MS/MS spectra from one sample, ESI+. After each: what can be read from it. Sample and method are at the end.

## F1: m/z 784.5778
[784.5797,615] "precursor"
[782.5219,73]
[781.4780,35]
[773.5148,39]
[767.5723,36]
[663.4948,34]
[551.3445,32]
[339.2276,34]
[337.0998,53]
[311.2888,50]
[310.2830,136]
[309.2793,1000] "C20H37O2+"
[309.2243,47]
[307.2664,32]
[291.2792,33]
[265.1571,33]
[179.1423,34]
[177.1214,32]
[149.0669,33]
[133.0875,67]
[101.0722,59]
[89.0595,59] "C4H9O2+"
ID: Ion C40H82NO13+, likely [M+NH4]+ of C40H78O13; structure open. A better scan would help confirm this. Estimated probability 0.91. RT 453 s.
Candidates for C40H78O13 [M+NH4]+, with the chance of each: CCCCCCCCC=CCCCCCCCC(=O)OCCOCCOCCOCCOCCOCCOCCOCCOCCOCCOCCO (in silico), p=0.18 | other, p=0.82

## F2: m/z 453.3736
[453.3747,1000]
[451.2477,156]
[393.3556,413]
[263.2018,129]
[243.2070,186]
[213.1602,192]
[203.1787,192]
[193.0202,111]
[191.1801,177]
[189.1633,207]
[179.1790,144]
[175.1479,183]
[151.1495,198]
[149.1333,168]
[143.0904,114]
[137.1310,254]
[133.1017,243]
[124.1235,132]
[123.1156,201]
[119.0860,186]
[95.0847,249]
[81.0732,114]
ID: Ion formula C31H49O2+; adduct and structure open. RT 536 s.

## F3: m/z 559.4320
[559.4357,1000] "precursor"
[557.4116,175]
[557.3708,110]
[557.3394,58]
[541.3767,48]
[516.3264,55]
[515.3180,172]
[431.3458,55]
[342.2302,64]
[282.2772,69]
[277.1756,131] "C15H26NaO3+"
[276.1664,158]
[275.1602,825] "C15H24NaO3+"
[273.1425,69]
[181.1173,48]
[169.0547,62]
[165.1238,57] "C9H18NaO+"
[160.1175,53]
[134.1039,48]
[117.0886,127]
[87.0418,72]
[84.0902,52]
ID: Best ion formula, uncertain: C33H60NaO5+. A better scan would help confirm this. Estimated probability 0.76. RT 553 s.

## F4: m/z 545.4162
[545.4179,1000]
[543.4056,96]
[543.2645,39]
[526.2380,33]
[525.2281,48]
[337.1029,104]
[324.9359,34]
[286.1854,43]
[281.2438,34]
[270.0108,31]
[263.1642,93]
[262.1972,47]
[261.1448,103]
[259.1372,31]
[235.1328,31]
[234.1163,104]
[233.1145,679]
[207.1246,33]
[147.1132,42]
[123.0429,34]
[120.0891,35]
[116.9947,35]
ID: Best ion formula, uncertain: C34H57O5+. A better scan would help confirm this. RT 555 s.

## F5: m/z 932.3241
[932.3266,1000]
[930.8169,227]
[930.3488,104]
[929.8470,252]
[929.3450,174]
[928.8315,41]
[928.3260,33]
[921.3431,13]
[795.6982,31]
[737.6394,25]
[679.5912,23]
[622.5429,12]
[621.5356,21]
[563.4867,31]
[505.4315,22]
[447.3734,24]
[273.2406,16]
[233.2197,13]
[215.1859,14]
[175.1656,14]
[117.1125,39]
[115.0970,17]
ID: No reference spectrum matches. Formula: undetermined. By mass alone: 117.1125 C4H13N4+, 115.0970 C4H11N4+. RT 569 s.

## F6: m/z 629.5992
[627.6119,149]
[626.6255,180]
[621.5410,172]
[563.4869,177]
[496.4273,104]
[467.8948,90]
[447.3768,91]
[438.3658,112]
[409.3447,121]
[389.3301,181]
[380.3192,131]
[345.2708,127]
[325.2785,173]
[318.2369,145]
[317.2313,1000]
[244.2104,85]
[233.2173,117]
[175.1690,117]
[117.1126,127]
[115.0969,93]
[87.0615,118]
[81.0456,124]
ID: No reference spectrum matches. Formula: undetermined. By mass alone: 117.1126 C4H13N4+, 115.0969 C4H11N4+. RT 582 s.

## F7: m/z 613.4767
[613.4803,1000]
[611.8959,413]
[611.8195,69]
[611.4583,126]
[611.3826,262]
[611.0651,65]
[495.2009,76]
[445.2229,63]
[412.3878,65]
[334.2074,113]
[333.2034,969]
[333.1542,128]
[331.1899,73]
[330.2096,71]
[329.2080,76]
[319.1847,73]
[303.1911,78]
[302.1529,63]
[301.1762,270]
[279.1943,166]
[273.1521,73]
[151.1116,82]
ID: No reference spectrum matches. Formula: undetermined. By mass alone: 151.1116 C10H15O+. RT 590 s.

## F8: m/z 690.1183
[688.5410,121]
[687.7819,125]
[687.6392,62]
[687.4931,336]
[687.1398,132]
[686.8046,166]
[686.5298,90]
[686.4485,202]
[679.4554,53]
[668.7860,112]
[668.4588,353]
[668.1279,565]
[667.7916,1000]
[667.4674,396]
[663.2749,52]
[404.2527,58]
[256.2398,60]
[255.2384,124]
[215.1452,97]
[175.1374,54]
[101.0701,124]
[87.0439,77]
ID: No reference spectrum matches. Formula: undetermined. By mass alone: 101.0701 C4H9N2O+, 87.0439 C4H7O2+. RT 603 s.

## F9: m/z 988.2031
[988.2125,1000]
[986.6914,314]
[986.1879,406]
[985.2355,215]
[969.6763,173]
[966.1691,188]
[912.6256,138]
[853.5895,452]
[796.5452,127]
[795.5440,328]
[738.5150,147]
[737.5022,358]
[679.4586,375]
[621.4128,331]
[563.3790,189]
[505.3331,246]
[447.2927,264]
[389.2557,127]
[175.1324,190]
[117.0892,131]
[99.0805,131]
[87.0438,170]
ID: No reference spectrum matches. Formula: undetermined. By mass alone: 99.0805 C6H11O+, 87.0438 C4H7O2+. RT 607 s.

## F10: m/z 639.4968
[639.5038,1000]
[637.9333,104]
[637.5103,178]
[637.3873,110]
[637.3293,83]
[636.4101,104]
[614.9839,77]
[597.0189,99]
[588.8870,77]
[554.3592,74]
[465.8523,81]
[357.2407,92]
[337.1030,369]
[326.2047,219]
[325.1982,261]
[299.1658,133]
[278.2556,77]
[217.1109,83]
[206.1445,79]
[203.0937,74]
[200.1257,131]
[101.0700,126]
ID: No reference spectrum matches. Formula: undetermined. By mass alone: 101.0700 C4H9N2O+. RT 609 s.

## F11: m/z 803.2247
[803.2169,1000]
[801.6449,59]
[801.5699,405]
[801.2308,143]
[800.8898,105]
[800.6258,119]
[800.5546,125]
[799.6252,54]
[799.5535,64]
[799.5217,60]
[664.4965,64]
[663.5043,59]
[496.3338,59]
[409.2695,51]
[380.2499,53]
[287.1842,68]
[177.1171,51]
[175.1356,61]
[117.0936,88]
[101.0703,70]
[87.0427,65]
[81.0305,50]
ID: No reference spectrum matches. Formula: undetermined. By mass alone: 101.0703 C4H9N2O+. RT 626 s.

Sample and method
Source: Homo sapiens
Instrument: maXis
Study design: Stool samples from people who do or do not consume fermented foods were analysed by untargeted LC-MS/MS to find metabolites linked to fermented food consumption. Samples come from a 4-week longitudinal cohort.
Material: feces
Title: Danone fermentation study
MassIVE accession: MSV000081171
